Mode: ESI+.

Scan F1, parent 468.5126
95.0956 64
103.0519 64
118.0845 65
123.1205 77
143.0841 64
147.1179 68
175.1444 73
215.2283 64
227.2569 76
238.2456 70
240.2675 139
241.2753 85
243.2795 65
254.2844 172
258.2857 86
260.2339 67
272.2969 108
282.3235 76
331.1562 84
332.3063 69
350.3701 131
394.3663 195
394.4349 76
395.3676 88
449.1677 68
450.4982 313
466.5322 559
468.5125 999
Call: Tentative composition C31H66NO+. This scan alone may not settle the call. Retention time: 10.1 min.

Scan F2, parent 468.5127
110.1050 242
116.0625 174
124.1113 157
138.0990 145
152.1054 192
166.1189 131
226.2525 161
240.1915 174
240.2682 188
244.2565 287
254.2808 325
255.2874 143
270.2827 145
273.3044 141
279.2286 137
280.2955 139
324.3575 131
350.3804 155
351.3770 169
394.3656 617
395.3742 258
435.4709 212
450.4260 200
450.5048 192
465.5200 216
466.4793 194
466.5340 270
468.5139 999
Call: Neutral losses: H2O to 450.5048. Tentative composition C31H66NO+. This scan alone may not settle the call. Much of the strong signal is not assigned to this ion. Retention time: 10.1 min.

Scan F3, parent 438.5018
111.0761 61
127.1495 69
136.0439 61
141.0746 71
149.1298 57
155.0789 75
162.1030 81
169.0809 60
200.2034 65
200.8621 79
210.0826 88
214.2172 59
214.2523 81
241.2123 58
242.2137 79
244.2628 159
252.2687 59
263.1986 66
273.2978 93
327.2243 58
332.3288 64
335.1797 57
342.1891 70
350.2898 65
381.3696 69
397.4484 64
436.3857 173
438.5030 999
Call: Tentative composition C30H64N+. This scan alone may not settle the call. Retention time: 10.3 min.

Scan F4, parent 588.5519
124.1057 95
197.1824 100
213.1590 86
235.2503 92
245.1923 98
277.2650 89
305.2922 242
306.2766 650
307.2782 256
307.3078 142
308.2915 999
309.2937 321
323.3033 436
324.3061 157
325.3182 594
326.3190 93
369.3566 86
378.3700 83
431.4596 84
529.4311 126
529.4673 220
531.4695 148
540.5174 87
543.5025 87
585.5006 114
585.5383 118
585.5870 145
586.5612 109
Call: Tentative composition C38H71N2O2+. What was isolated is the M+1 isotope of that ion. Retention time: 11.5 min.

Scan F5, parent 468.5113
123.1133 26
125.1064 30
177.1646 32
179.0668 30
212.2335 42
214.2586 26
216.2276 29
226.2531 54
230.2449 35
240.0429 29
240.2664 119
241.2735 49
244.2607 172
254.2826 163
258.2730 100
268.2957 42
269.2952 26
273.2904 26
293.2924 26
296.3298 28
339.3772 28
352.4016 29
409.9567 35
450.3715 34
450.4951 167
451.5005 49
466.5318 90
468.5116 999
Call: Fragment formulas: 254.2826 C17H36N+, 240.2664 C16H34N+, 226.2531 C15H32N+. Tentative composition C31H66NO+. Retention time: 10.3 min.

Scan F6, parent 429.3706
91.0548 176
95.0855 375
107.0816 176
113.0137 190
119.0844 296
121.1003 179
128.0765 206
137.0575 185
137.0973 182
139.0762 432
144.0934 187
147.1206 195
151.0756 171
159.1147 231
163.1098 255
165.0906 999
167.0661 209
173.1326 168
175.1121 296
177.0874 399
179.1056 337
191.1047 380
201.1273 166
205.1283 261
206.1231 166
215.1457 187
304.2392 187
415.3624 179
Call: Peaks explained: 191.1047 C12H15O2+, 179.1056 C11H15O2+, 175.1121 C12H15O+, 165.0906 C10H13O2+, 119.0844 C9H11+, 95.0855 C7H11+. Tentative composition C29H49O2+. Retention time: 10.3 min.

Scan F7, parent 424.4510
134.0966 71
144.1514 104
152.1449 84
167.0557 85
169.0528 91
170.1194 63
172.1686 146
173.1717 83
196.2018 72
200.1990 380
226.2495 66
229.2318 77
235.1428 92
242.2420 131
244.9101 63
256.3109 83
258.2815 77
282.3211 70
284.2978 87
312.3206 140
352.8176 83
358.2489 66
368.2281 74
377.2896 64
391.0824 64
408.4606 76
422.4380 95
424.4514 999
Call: Tentative composition C28H58NO+. This scan alone may not settle the call. Retention time: 11.3 min.

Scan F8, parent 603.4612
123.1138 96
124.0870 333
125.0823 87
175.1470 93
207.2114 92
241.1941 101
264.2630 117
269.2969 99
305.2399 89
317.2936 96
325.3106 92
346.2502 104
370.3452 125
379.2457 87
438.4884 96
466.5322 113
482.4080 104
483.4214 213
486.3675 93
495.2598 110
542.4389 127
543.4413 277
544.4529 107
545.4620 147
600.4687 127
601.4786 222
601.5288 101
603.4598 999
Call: Neutral losses: C2H4O2 to 543.4413. No confident formula. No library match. Retention time: 10.6 min.

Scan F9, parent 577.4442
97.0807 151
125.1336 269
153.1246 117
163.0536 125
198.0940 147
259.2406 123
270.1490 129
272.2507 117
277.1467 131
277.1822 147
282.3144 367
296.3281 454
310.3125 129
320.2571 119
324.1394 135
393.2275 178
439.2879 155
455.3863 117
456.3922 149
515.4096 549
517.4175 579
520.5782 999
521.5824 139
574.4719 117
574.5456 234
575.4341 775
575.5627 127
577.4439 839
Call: Tentative composition C35H61O6+. This scan alone may not settle the call. Much of the strong signal is not assigned to this ion. Retention time: 10.4 min.

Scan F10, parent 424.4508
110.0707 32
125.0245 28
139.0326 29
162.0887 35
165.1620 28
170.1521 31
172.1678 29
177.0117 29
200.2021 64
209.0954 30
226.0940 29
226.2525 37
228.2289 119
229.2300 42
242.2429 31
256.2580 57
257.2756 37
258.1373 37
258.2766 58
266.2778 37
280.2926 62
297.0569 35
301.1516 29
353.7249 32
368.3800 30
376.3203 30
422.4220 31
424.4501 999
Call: Tentative composition C28H58NO+. This scan alone may not settle the call. Retention time: 11.3 min.

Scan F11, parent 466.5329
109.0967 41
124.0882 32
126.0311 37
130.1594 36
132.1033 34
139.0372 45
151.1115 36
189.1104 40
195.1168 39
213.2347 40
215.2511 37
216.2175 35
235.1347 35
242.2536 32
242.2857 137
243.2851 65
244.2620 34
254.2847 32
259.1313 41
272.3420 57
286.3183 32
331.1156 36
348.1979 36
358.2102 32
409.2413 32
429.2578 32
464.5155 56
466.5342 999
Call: Assigned ions: 254.2847 C17H36N+, 130.1594 C8H20N+. Tentative composition C32H68N+. Retention time: 11.5 min.

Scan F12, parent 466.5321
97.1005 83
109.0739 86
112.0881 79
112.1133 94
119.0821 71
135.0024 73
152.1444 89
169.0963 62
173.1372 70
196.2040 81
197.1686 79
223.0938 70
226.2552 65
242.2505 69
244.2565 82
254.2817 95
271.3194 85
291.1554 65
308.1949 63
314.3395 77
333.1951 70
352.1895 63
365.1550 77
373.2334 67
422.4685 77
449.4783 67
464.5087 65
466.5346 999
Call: Assigned ions: 422.4685 C29H60N+, 254.2817 C17H36N+, 97.1005 C7H13+. Tentative composition C32H68N+. Retention time: 11.8 min.

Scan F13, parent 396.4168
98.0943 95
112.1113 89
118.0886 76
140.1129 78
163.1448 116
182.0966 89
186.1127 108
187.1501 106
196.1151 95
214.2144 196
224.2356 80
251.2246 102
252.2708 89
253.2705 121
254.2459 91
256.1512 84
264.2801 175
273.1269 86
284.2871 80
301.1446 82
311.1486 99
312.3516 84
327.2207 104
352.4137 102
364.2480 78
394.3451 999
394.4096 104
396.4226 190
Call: Tentative composition C26H54NO+. This scan alone may not settle the call. Much of the strong signal is not assigned to this ion. Retention time: 10.2 min.

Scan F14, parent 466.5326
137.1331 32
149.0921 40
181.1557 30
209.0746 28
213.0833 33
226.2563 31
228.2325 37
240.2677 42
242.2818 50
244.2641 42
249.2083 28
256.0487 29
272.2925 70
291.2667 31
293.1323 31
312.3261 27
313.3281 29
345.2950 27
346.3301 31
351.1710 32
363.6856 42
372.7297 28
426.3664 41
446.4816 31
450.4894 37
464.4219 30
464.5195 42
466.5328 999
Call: Fragments: 242.2818 C16H36N+, 240.2677 C16H34N+. Tentative composition C32H68N+. Retention time: 11.5 min.

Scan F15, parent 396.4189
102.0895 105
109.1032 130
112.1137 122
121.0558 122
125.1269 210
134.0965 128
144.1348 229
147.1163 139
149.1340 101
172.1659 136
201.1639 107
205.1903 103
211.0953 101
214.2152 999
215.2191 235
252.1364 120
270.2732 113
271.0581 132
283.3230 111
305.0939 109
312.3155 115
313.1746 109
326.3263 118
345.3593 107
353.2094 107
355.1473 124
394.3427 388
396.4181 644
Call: Tentative composition C26H54NO+. This scan alone may not settle the call. Much of the strong signal is not assigned to this ion. Retention time: 10.4 min.

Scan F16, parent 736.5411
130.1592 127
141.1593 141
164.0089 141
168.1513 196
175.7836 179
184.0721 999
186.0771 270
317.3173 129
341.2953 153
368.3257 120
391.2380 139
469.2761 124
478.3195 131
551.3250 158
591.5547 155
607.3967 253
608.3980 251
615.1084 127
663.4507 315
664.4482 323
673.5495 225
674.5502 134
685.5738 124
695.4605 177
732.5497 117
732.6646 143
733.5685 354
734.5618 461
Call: Tentative composition C39H79NO9P+. This scan alone may not settle the call. Retention time: 11.3 min.

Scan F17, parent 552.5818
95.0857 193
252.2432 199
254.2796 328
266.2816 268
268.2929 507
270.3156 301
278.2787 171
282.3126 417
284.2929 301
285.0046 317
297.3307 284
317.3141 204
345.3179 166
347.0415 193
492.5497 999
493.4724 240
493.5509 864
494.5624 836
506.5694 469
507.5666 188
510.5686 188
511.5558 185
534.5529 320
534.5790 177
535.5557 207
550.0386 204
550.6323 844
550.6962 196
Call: Neutral losses: NH3 to 535.5557. Fragments with one fitting formula: 95.0857 C7H11+. No confident formula. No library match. Retention time: 11.5 min.

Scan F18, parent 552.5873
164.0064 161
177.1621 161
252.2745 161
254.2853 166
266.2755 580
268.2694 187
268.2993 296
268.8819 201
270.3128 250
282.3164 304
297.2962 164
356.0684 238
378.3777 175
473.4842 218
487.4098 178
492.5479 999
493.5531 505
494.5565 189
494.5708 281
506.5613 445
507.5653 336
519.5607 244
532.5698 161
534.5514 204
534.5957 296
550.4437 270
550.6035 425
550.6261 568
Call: Neutral losses: CH3NO to 507.5653. No confident formula. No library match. Retention time: 11.5 min.

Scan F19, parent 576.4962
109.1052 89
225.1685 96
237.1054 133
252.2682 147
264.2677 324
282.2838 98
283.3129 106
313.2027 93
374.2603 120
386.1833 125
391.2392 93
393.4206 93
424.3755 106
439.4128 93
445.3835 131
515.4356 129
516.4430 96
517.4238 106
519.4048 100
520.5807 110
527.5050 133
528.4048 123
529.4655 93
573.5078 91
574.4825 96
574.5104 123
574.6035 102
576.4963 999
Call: Neutral losses: C3H9N to 517.4238. Fragments: 517.4238 C33H57O4+, 445.3835 C33H49+, 439.4128 C28H55O3+, 424.3755 C26H50NO3+, 264.2677 C18H34N+, 252.2682 C17H34N+. Tentative composition C36H66NO4+. Retention time: 10.9 min.

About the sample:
Source: Homo sapiens
Acquired on: maXis
Material: cystic fibrosis sputum
Clinical group: cystic fibrosis
Dose: pH 7
Treatment: culture in medium at set pH
Project: WinCF pH Experiment Dec 2015
